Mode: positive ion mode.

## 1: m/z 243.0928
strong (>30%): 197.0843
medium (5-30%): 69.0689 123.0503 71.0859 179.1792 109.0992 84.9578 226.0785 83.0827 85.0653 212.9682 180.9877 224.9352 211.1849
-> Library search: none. Formula candidates: C9H15N4O2S+ 0.09. Retention 14.9 min.

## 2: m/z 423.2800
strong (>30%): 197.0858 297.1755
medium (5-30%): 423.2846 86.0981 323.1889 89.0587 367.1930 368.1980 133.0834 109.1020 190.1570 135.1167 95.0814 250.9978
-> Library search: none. No formula scored well. Retention 14.9 min.

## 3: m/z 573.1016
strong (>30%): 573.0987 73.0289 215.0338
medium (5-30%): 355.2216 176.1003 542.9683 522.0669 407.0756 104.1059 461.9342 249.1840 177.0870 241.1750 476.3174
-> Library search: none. No formula scored well. Retention 14.9 min.

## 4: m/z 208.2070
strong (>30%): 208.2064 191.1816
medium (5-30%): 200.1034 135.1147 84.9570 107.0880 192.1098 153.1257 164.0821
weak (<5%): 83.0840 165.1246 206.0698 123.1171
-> Composition C14H26N+; not identified further. Retention 14.9 min.

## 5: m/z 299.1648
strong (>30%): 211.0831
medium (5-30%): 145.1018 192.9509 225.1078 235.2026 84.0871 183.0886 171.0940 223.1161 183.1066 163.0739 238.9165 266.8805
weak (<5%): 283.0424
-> Best ion formula, uncertain: C17H24NaO3+. This ion alone may not settle the call. Much of the strong signal is not assigned to this ion. Retention 15.1 min.

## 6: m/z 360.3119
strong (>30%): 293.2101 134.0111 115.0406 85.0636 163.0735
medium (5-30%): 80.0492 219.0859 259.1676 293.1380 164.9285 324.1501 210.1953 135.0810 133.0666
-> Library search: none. No formula scored well. Retention 15.1 min.

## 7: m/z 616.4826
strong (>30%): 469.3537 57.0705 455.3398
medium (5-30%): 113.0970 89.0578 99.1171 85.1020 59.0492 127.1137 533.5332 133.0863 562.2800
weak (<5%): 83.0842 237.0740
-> Best ion formula, uncertain: C34H66NO8+. Retention 15.2 min.
Candidates for C34H62O8 [M+NH4]+, with the chance of each: CCCCCCCC(=O)OCC(COC(=O)CCCCC)(COC(=O)CCCCCC)COC(=O)CCCCCCC, p=0.21; other, p=0.79
Annotated peaks: 469.3537 = C27H49O6+ loss of C7H17NO2; 455.3398 = C26H47O6+ loss of C8H19NO2; 113.0970 = C7H13O+; 99.1171 = C7H15+; 85.1020 = C6H13+; 59.0492 = C3H7O+; 57.0705 = C4H9+

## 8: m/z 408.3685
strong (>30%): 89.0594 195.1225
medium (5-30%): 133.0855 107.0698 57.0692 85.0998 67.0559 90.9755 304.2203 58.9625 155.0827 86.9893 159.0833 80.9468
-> Ion C22H50NO5+, likely [M+NH4]+ of C22H46O5; structure open. Class: Organooxygen compounds. A better scan would help confirm this. Retention 15.4 min.
Candidates for C22H46O5 [M+NH4]+, with the chance of each: 2-[2-[2-(2-tetradecoxyethoxy)ethoxy]ethoxy]ethanol, CCCCCCCCCCCCCCOCCOCCOCCOCCO, p=0.24; other, p=0.76
Annotated peaks: 195.1225 = C8H19O5+; 107.0698 = C4H11O3+; 57.0692 = C4H9+

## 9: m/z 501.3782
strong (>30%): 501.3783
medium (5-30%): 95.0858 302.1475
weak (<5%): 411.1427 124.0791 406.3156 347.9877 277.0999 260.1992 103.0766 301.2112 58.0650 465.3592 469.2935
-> Best ion formula, uncertain: C26H54NaO7+. This ion alone may not settle the call. Retention 15.9 min.

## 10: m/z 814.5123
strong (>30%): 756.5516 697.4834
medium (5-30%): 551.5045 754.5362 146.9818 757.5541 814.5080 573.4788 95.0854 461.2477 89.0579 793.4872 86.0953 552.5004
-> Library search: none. No formula scored well. Retention 16.0 min.

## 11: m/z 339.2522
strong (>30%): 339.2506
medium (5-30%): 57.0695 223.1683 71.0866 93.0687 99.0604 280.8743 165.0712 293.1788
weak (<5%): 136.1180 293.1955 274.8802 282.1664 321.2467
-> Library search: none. No formula scored well. Retention 16.1 min.

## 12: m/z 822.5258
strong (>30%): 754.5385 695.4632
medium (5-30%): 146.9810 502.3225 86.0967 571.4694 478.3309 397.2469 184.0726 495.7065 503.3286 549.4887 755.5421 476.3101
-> Best ion formula, uncertain: C45H77NO10P+. The call may need more than this one scan. Retention 16.1 min.
Annotated peaks: 695.4632 = C39H68O8P+ loss of C6H9NO2; 571.4694 = C37H63O4+; 549.4887 = C35H65O4+; 503.3286 = C30H48O4P+; 502.3225 = C30H47O4P+•; 476.3101 = C24H47NO6P+; 397.2469 = C21H35NO6+•; 184.0726 = C5H15NO4P+; 86.0967 = C5H12N+

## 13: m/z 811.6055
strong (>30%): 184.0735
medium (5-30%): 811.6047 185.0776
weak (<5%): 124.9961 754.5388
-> Tentatively the lipid PC 38:4 (C46H84NO8P, [M+H]+). The selected precursor is its M+1 isotope peak. Retention 16.8 min.

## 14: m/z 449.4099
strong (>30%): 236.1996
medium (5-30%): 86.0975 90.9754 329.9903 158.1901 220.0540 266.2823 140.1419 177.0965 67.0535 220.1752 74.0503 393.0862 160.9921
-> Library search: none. Formula candidates: C28H53N2O2+ 0.15. Retention 16.8 min.

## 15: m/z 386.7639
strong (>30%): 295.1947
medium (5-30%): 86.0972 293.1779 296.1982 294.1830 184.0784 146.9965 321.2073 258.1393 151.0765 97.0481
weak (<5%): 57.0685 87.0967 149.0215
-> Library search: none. No formula scored well. Retention 16.8 min.

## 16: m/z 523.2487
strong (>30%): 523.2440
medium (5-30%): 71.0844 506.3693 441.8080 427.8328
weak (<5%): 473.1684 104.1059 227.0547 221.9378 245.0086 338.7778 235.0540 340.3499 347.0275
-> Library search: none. No formula scored well. Retention 17.1 min.

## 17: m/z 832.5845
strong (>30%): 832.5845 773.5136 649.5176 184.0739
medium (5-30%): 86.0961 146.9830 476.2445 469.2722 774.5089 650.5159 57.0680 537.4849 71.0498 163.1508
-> Probably PC 38:4, C46H84NO8P, as [M+Na]+. Retention 17.8 min.
Annotated peaks: 832.5845 = C46H84NNaO8P+ precursor; 774.5089 = C42H74NNaO8P+ loss of C4H10; 773.5136 = C43H75NaO8P+ loss of C3H9N; 86.0961 = C5H12N+; 71.0498 = C4H7O+

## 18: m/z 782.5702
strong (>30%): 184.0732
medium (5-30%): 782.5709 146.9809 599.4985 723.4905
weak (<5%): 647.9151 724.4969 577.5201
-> Best ion formula, uncertain: C42H82NNaO8P+. Retention 18.1 min.
Annotated peaks: 782.5709 = C42H82NNaO8P+ precursor; 723.4905 = C39H73NaO8P+ loss of C3H9N; 146.9809 = C2H5NaO4P+

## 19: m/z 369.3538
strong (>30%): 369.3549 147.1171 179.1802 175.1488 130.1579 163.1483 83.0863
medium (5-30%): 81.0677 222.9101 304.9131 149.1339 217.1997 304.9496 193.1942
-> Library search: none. No formula scored well. Retention 18.2 min.

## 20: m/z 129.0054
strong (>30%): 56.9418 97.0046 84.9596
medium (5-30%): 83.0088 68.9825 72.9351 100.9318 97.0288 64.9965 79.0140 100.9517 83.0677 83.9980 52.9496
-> Likely inorganic or metal-containing ion. A better scan would help confirm this. Retention 19.4 min.

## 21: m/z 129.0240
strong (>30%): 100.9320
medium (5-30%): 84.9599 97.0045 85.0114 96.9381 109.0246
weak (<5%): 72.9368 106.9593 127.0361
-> Likely inorganic or metal-containing ion. Retention 19.5 min.

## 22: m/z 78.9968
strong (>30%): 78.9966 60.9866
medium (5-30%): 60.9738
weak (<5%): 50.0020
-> Likely inorganic or metal-containing ion. Retention 23.8 min.

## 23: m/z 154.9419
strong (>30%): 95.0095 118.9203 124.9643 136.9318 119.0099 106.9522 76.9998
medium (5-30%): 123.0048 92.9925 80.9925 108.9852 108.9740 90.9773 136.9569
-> Likely inorganic or metal-containing ion. Retention 25.0 min.

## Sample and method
Sample origin: Mus musculus
Acquired on: 6545 Q-TOF LC/MS
Health: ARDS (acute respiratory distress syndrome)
Latitude and longitude as deposited: 40.00 N, 83.02 W
Material: bronchoalveolar lavage fluid
Treatment: sham
Extract: chloroform-methanol-water (1:3:1)
Data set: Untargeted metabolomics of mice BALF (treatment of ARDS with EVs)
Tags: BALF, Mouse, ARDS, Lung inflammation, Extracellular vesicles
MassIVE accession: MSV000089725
